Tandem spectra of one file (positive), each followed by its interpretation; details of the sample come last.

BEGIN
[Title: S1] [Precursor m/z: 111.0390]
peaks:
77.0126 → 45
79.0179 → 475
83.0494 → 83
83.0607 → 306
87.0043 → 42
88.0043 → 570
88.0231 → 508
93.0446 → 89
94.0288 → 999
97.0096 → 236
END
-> No annotation. Elutes at 3.6 min.

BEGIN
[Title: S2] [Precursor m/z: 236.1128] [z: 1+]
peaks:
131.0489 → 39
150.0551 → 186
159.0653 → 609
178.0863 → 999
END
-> Composition C9H18NO6+; not identified further. Much of the strong signal is not assigned to this ion. Elutes at 3.6 min.

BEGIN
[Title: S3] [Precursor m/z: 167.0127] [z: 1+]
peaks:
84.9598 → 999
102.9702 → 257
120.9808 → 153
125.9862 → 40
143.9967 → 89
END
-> Reads as inorganic or metal-containing ion. Estimated probability 0.80. Elutes at 3.6 min.

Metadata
Source: Homo sapiens
Mass spectrometer: Q Exactive
Clinical group: no disease reported
Material: tooth powder
Extract: methanol-water (1:1)
Method: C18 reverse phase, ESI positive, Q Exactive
Study: phase2 1000 teeth
